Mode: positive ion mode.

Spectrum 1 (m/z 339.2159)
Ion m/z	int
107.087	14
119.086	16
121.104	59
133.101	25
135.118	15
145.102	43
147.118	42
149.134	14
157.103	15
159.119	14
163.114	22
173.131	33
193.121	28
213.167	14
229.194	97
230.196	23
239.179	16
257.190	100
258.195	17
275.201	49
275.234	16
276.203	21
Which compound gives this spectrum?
Losses from the precursor: CH2O2 + H2O to 275.201. The ion is C19H31O5+. A better scan would help confirm this. tR 4.6 min.

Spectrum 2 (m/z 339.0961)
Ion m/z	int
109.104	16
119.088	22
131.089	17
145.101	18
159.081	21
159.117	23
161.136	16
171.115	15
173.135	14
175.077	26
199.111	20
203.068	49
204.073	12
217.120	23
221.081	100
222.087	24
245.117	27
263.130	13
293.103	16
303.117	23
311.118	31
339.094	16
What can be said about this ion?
Main product ions: 245.117 C15H17O3+, 221.081 C12H13O4+, 203.068 C10H12NaO3+. [M+Na]+ of C15H21ClO5; probably Heptelidic acid chlorohydrin, CC(C)C1CCC(O)(CCl)C2C(=O)OCC(C(=O)O)=CC12 or a near isomer. Class: Prenol lipids. Estimated probability 0.74. tR 4.3 min.
Chance of each structure for C15H21ClO5 [M+Na]+: Heptelidic acid chlorohydrin, CC(C)C1CCC(O)(CCl)C2C(=O)OCC(C(=O)O)=CC12: 0.49; something else: 0.51

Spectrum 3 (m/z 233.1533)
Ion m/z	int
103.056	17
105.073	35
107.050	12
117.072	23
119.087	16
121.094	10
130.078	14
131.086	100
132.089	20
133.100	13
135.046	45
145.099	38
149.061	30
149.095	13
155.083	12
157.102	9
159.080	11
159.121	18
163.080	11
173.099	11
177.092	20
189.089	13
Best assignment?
Losses from the precursor: C4H8 to 177.092. Ion formula probably C15H21O2+. Another ion of the same compound would help confirm this. tR 4.7 min.

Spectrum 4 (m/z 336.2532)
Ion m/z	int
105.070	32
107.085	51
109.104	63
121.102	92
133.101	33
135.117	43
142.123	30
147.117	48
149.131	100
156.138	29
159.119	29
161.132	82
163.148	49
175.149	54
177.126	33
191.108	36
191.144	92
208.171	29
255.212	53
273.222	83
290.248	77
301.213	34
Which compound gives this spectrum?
Losses from the precursor: CH2O2 to 290.248. Peaks explained: 290.248 C19H32NO+, 273.222 C19H29O+, 191.144 C13H19O+, 175.149 C13H19+, 161.132 C12H17+, 121.102 C9H13+. Ion C20H34NO3+, likely [M+H]+ of C20H33NO3; structure open. Estimated probability 0.74. tR 5.0 min.

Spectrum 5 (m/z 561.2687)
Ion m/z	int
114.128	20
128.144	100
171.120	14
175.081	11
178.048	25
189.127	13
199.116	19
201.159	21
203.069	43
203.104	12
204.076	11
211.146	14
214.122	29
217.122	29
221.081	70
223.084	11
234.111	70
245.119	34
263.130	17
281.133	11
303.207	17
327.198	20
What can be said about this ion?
Ion formula probably C30H41O10+. Another ion of the same compound would help confirm this. tR 4.5 min.

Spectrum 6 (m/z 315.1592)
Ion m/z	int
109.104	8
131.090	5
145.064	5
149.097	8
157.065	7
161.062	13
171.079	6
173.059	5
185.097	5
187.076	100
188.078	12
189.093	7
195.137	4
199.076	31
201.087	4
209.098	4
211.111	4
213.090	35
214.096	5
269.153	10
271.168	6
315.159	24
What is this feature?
Assigned ions: 269.153 C18H21O2+, 199.076 C13H11O2+, 187.076 C12H11O2+, 149.097 C10H13O+. [M+H]+ of C19H22O4; best candidate, uncertain: CC(=O)c1ccc2c(c1)C(=O)CC1C(C)(C(=O)O)CCCC21C. Estimated probability 0.57. tR 4.7 min.
Chance of each structure for C19H22O4 [M+H]+: CC(=O)c1ccc2c(c1)C(=O)CC1C(C)(C(=O)O)CCCC21C: 0.57; something else: 0.43

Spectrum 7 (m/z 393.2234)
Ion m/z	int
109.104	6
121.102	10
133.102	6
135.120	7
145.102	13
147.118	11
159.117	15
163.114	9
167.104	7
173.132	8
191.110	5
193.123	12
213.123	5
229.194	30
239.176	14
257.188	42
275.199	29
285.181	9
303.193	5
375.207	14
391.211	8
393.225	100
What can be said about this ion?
Fragments: 275.199 C16H28NaO2+, 257.188 C16H26NaO+, 229.194 C17H25+. Ion C20H34NaO6+, likely [M+Na]+ of C20H34O6; structure open. Estimated probability 0.77. tR 4.1 min.
Chance of each structure for C20H34O6 [M+Na]+: grayanotoxin III, CC1(O)CC23CC(O)C4(O)C(CC(O)C4(C)C)C(C)(O)C2CCC1C3O: 0.18; CC1(O)CC23CC1CCC2C(C)(O)C1CC(O)C(C)(C)C1(O)C(O)C3O: 0.04; CC1(O)C2CCC3(O)CC2(CC(O)C2(O)C1CC(O)C2(C)C)CC3(C)O: 0.04; CC1CCC2C(C)(CO)C(O)CCC2(C)C12CCC(CO)(CC(=O)O)O2: 0.03; something else: 0.71

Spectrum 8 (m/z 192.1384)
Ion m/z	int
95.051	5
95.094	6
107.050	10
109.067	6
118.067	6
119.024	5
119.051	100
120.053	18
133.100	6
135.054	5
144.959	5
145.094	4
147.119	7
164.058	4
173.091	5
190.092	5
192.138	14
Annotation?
The ion is C12H18NO+. tR 4.4 min.

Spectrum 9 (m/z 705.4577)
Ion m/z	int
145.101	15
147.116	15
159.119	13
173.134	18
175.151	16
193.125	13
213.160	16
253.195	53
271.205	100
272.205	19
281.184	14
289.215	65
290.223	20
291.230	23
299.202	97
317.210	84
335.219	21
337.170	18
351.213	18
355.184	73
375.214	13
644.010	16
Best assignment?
Ion formula probably C40H65O10+. Another ion of the same compound would help confirm this. Estimated probability 0.72. tR 4.5 min.

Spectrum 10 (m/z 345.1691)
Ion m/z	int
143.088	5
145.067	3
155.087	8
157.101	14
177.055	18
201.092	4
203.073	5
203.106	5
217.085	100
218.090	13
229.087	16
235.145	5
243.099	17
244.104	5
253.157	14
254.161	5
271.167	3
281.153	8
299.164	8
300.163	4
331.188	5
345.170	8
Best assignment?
The ion is C20H25O5+. A better scan would help confirm this. tR 4.5 min.

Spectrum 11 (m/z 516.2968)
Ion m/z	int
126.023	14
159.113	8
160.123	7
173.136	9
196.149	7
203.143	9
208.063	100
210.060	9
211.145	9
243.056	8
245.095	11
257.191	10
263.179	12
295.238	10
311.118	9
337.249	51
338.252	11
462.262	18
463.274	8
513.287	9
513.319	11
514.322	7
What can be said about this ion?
Fragments: 263.179 C20H23+, 257.191 C18H25O+, 210.060 C6H12NO7+, 203.143 C14H19O+, 173.136 C10H21S+, 126.023 C2H8NO3S+. The ion is C26H46NO7S+. tR 4.2 min.

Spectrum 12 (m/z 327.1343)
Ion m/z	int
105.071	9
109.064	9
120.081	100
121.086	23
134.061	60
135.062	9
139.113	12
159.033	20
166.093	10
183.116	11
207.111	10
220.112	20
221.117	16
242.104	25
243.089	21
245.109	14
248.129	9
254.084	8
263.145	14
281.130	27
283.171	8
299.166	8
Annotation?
Losses from the precursor: CH2O2 to 281.130. Ion C18H19N2O4+, likely [M+H]+ of C18H18N2O4; structure open. A better scan would help confirm this. Estimated probability 0.78. tR 4.7 min.

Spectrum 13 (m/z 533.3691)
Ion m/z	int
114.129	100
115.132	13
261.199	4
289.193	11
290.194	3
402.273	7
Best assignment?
Ion formula probably C29H49N4O5+. tR 4.1 min.

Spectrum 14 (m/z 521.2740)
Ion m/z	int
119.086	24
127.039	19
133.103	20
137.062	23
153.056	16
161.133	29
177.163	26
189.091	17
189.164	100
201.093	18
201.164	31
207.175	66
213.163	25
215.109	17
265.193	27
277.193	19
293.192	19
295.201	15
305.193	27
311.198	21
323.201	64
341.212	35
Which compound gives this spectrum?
Losses from the precursor: C6H12O6 to 341.212. Fragment formulas: 341.212 C22H29O3+, 323.201 C22H27O2+, 207.175 C14H23O+, 189.164 C14H21+. Ion C28H41O9+, likely [M+H]+ of C28H40O9; structure open. Estimated probability 0.84. tR 4.8 min.

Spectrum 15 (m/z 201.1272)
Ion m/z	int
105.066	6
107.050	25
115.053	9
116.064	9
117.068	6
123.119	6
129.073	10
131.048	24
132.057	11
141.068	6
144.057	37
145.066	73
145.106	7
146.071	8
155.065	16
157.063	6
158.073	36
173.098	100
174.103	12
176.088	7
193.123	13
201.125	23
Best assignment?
Losses from the precursor: C2H4 to 173.098. The ion is C14H17O+. Another ion of the same compound would help confirm this. tR 5.1 min.

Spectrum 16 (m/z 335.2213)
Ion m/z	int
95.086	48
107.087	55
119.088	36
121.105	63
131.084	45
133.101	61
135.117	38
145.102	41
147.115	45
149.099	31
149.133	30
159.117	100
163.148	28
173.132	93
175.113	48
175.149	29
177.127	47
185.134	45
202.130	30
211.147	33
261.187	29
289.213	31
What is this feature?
The ion is C20H31O4+. Another ion of the same compound would help confirm this. tR 4.7 min.

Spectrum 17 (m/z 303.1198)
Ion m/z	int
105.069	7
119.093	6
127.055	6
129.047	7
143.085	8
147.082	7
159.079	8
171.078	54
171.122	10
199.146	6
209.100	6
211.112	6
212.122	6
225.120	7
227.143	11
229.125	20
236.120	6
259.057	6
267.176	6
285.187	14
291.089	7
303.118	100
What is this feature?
Losses from the precursor: C5H8O4 to 171.078. By mass alone: 143.085 C11H11+, 127.055 C10H7+. tR 4.2 min.

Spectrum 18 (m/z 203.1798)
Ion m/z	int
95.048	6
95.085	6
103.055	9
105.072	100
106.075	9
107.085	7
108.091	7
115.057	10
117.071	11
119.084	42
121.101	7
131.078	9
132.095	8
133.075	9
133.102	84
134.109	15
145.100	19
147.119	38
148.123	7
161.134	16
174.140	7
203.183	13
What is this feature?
Losses from the precursor: C3H6 to 161.134, C4H8 to 147.119. The ion is C15H23+. A better scan would help confirm this. Much of the strong signal is not assigned to this ion. tR 4.8 min.

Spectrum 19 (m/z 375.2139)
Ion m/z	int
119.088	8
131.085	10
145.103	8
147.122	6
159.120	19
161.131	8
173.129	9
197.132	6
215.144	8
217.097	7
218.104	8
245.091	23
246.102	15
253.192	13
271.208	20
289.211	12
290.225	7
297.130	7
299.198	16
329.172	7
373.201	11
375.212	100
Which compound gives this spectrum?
Losses from the precursor: C2H6O to 329.172. Fragment formulas: 329.172 C18H26NaO4+, 299.198 C18H28NaO2+, 271.208 C19H27O+, 215.144 C15H19O+, 197.132 C15H17+, 131.085 C10H11+. Ion formula probably C20H32NaO5+. tR 4.5 min.

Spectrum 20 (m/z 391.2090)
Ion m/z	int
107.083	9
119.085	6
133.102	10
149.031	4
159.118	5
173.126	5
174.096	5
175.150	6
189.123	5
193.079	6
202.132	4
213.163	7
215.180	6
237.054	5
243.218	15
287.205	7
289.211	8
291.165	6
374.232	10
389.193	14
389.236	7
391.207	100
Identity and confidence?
Assigned ions: 213.163 C16H21+, 133.102 C10H13+. Ion formula probably C20H32NaO6+. tR 4.4 min.

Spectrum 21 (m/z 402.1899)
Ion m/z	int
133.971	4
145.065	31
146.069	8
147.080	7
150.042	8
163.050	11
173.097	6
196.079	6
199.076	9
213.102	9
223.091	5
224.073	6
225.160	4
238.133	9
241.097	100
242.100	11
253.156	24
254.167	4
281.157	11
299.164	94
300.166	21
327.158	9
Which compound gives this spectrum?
Ion formula probably C22H28NO6+. The call may need more than this one scan. tR 4.1 min.

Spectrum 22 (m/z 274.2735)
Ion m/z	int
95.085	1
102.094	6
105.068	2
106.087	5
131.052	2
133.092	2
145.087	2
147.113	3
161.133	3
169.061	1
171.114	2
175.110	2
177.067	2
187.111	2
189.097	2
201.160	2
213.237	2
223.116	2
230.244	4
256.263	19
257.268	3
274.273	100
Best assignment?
Losses from the precursor: H2O to 256.263. The ion is C16H36NO2+. tR 4.9 min.

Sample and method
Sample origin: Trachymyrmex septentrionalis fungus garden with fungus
Acquired on: maXis
This injection: method: C18 reverse phase, ESI positive, maXis Q-TOF; extract: dichloromethane-methanol 2:1; strain: JKS1884; material: fungus garden
Project: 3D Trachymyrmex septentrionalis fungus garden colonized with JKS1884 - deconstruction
